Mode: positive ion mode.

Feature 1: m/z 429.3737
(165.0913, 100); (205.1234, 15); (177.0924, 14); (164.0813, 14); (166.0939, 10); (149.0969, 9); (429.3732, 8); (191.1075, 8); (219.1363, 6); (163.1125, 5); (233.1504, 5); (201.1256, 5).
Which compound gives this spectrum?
The ion is C29H49O2+. This scan alone may not settle the call. Eluted at 672 s.
Annotated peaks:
- 429.3732 C29H49O2+ precursor
- 205.1234 C13H17O2+
- 191.1075 C12H15O2+
- 165.0913 C10H13O2+
- 163.1125 C11H15O+
- 149.0969 C10H13O+

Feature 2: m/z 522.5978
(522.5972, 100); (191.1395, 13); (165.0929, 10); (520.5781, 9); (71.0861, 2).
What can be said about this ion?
The ion is C36H76N+. This scan alone may not settle the call. Eluted at 598 s.

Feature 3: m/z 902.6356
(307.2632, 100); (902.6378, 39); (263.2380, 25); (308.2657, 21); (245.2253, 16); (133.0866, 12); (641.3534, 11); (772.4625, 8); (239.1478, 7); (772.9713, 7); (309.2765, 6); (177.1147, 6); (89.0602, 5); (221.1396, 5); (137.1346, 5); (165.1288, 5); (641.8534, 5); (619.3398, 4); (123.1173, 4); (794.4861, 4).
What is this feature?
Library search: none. No confident formula. Low-mass fragments fit 89.0602 C4H9O2+. Eluted at 680 s.

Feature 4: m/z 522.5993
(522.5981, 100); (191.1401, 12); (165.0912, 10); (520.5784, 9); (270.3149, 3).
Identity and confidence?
Ion formula probably C36H76N+. Eluted at 584 s.

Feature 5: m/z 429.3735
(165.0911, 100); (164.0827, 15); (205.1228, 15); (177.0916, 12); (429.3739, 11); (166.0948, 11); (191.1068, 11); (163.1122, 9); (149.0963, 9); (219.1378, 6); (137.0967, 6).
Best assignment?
C29H49O2+; most likely C29H48O2 as [M+H]+. No structure assigned. Eluted at 607 s.
Annotated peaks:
- 429.3739 C29H49O2+ precursor
- 219.1378 C14H19O2+
- 205.1228 C13H17O2+
- 191.1068 C12H15O2+
- 177.0916 C11H13O2+
- 165.0911 C10H13O2+
- 164.0827 C10H12O2+•
- 163.1122 C11H15O+
- 149.0963 C10H13O+
- 137.0967 C9H13O+
Possible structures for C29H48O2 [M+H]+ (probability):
- C=C(C)CCCC(C)CCCC(C)CCCC1(C)CCc2c(C)c(O)c(C)c(C)c2O1 (30%)
- C=C(C)C(CCC(C)CCCC(C)C)CCC1(C)CCc2c(C)c(O)c(C)c(C)c2O1 (3%)
- none of these (67%)

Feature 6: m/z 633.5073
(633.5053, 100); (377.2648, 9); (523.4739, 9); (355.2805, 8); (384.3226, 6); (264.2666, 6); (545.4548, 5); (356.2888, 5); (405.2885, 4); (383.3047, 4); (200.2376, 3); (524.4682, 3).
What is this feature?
Ion formula probably C37H70NaO6+. Eluted at 633 s.
Annotated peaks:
- 633.5053 C37H70NaO6+ precursor
- 523.4739 C33H63O4+
- 377.2648 C21H38NaO4+
- 355.2805 C19H40NaO4+

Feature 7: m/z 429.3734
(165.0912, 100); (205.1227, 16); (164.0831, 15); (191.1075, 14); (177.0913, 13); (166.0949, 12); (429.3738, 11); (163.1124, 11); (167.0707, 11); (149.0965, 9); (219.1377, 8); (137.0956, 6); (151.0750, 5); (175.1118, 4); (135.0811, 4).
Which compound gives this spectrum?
C29H49O2+; most likely C29H48O2 as [M+H]+. No structure assigned. Likely class: Prenol lipids. Eluted at 639 s.
Annotated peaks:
- 429.3738 C29H49O2+ precursor
- 219.1377 C14H19O2+
- 205.1227 C13H17O2+
- 191.1075 C12H15O2+
- 177.0913 C11H13O2+
- 175.1118 C12H15O+
- 165.0912 C10H13O2+
- 164.0831 C10H12O2+•
- 163.1124 C11H15O+
- 151.0750 C9H11O2+
- 149.0965 C10H13O+
- 137.0956 C9H13O+
- 135.0811 C9H11O+
Possible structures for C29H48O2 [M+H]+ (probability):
- C=C(C)CCCC(C)CCCC(C)CCCC1(C)CCc2c(C)c(O)c(C)c(C)c2O1 (30%)
- C=C(C)C(CCC(C)CCCC(C)C)CCC1(C)CCc2c(C)c(O)c(C)c(C)c2O1 (3%)
- none of these (67%)

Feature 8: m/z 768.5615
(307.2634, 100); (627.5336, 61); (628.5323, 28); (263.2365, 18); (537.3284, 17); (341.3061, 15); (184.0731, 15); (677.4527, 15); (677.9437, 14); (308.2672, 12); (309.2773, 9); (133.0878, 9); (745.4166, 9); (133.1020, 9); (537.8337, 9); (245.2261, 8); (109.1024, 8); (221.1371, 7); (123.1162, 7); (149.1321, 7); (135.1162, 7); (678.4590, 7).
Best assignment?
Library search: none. No confident formula. Low-mass fragments fit 149.1321 C11H17+, 135.1162 C10H15+, 123.1162 C9H15+. Eluted at 646 s.

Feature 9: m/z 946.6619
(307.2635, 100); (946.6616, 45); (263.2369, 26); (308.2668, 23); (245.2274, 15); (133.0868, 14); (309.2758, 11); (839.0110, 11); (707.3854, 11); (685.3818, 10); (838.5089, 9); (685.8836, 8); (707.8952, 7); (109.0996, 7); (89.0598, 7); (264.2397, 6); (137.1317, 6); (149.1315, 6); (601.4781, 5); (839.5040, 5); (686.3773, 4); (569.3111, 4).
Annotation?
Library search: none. No confident formula. Low-mass fragments fit 149.1315 C11H17+, 137.1317 C10H17+, 89.0598 C4H9O2+. Eluted at 665 s.

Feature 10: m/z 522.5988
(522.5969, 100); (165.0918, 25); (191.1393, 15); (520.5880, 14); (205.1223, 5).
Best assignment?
Ion formula probably C36H76N+. This scan alone may not settle the call. Eluted at 570 s.

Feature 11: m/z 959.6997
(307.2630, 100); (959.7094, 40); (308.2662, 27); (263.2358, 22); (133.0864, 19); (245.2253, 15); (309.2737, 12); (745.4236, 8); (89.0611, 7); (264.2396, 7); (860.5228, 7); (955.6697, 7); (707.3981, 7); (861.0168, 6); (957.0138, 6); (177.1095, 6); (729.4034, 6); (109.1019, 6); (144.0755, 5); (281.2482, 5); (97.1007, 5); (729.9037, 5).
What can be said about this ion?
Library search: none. No confident formula. Low-mass fragments fit 109.1019 C8H13+, 97.1007 C7H13+. Eluted at 647 s.

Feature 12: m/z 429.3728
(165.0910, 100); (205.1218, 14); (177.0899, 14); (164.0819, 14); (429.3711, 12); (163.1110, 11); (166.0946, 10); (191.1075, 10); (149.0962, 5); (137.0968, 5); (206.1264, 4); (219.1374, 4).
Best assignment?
C29H49O2+; most likely C29H48O2 as [M+H]+. No structure assigned. Likely class: Prenol lipids. Eluted at 566 s.
Annotated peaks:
- 429.3711 C29H49O2+ precursor
- 219.1374 C14H19O2+
- 205.1218 C13H17O2+
- 191.1075 C12H15O2+
- 177.0899 C11H13O2+
- 165.0910 C10H13O2+
- 163.1110 C11H15O+
- 149.0962 C10H13O+
- 137.0968 C9H13O+
Possible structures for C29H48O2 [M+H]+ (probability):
- C=C(C)CCCC(C)CCCC(C)CCCC1(C)CCc2c(C)c(O)c(C)c(C)c2O1 (30%)
- C=C(C)C(CCC(C)CCCC(C)C)CCC1(C)CCc2c(C)c(O)c(C)c(C)c2O1 (3%)
- none of these (67%)

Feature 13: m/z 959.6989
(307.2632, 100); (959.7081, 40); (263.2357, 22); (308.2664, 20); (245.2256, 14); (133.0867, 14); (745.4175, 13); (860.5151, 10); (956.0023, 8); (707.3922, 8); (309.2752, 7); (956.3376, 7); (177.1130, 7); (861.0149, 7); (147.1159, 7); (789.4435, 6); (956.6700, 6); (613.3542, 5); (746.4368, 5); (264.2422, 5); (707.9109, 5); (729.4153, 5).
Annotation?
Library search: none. No confident formula. Low-mass fragments fit 147.1159 C11H15+. Eluted at 661 s.

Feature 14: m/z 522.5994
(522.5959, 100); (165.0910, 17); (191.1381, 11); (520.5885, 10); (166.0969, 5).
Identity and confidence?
Ion formula probably C36H76N+. Eluted at 581 s.

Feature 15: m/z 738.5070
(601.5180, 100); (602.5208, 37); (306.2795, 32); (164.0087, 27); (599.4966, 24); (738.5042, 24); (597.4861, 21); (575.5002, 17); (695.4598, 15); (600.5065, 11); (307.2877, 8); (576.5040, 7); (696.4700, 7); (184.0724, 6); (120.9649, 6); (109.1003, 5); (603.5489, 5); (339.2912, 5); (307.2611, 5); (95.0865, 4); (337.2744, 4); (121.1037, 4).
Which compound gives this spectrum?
Ion formula probably C39H74NNaO8P+. Likely class: Glycerophospholipids. Eluted at 564 s.
Annotated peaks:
- 738.5042 C39H74NNaO8P+ precursor
- 695.4598 C37H69NaO8P+ (loss of C2H5N)
- 601.5180 C37H70NaO4+
- 339.2912 C21H39O3+
- 337.2744 C21H37O3+
- 306.2795 C20H36NO+
- 164.0087 C2H8NNaO4P+
- 109.1003 C8H13+
- 95.0865 C7H11+

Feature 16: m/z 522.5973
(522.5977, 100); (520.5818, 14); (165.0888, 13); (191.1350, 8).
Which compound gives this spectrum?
Ion formula probably C36H76N+. Eluted at 586 s.

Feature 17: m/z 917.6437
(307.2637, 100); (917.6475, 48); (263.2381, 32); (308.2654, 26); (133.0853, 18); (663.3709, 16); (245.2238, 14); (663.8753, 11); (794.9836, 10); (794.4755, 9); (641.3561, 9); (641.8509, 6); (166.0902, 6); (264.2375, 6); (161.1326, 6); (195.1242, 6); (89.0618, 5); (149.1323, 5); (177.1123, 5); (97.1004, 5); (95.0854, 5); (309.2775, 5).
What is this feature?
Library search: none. No confident formula. Low-mass fragments fit 161.1326 C12H17+, 149.1323 C11H17+. Eluted at 670 s.

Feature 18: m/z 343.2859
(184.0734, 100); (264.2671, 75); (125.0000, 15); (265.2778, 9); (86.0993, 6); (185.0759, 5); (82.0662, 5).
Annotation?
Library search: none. Tentative formulas, best first: C21H35N4+ (67% of fragment height). Eluted at 548 s.

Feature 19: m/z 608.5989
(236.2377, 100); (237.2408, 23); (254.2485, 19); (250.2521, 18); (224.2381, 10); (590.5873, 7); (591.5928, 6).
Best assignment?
Tentatively the lipid Cer 39:1;O2 (C39H77NO3, [M+H]+). Eluted at 649 s.
Annotated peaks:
- 590.5873 C39H76NO2+ (loss of H2O)
- 254.2485 C16H32NO+
- 250.2521 C17H32N+
- 236.2377 C16H30N+
- 224.2381 C15H30N+

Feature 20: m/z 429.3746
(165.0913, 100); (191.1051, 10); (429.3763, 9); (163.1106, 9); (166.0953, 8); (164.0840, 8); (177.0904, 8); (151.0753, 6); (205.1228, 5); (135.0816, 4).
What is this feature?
C29H49O2+; most likely C29H48O2 as [M+H]+. No structure assigned. Likely class: Prenol lipids. Eluted at 554 s.
Annotated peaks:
- 429.3763 C29H49O2+ precursor
- 205.1228 C13H17O2+
- 177.0904 C11H13O2+
- 165.0913 C10H13O2+
- 151.0753 C9H11O2+
Possible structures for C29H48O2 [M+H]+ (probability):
- Cc1c(C)c2c(c(C)c1O)CCC(C)(C=CCC(C)CCCC(C)CCCC(C)C)O2 (19%)
- Cc1c(C)c2c(c(C)c1O)CCC(C)(CCCC(C)CCCC(C)CCC1CC1C)O2 (5%)
- C=C(C)C(CCC(C)CCCC(C)C)CCC1(C)CCc2c(C)c(O)c(C)c(C)c2O1 (4%)
- CCCCCCCCCCCCCC=CCC1(C)CCc2c(C)c(O)c(C)c(C)c2O1 (3%)
- none of these (69%)

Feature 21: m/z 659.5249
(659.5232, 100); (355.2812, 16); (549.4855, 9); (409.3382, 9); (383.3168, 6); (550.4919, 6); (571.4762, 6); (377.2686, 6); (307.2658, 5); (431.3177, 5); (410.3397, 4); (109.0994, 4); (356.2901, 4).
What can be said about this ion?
Ion formula probably C39H72NaO6+. Eluted at 640 s.
Annotated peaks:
- 659.5232 C39H72NaO6+ precursor
- 383.3168 C23H43O4+
- 377.2686 C23H37O4+
- 355.2812 C19H40NaO4+

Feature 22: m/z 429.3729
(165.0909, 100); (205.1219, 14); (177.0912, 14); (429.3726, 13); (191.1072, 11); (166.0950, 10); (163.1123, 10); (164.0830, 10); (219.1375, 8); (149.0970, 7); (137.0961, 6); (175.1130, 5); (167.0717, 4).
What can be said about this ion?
Ion formula probably C29H49O2+. Eluted at 586 s.
Annotated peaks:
- 429.3726 C29H49O2+ precursor
- 219.1375 C14H19O2+
- 205.1219 C13H17O2+
- 191.1072 C12H15O2+
- 177.0912 C11H13O2+
- 165.0909 C10H13O2+
- 164.0830 C10H12O2+•
- 163.1123 C11H15O+
- 149.0970 C10H13O+
- 137.0961 C9H13O+
Possible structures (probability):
- Cc1c(C)c2c(c(C)c1O)C=CC(C)(CCCC(C)CCCC(C)CCCC(C)C)O2 as [M+H]+ (30%)
- Tocopherylquinone, CC1=C(C)C(=O)C(CCC(C)(O)CCCC(C)CCCC(C)CCCC(C)C)=C(C)C1=O as [M+H-H2O]+ (7%)
- none of these (63%)

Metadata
Instrument: maXis
Study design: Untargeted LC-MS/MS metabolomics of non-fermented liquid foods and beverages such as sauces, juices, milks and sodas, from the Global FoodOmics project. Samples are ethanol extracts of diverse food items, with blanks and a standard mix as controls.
Sample: run type: blank; method: C18 RP-UHPLC, positive mode, maXis Impact
Dataset: GFOP - Food - Plate8 normalLQ
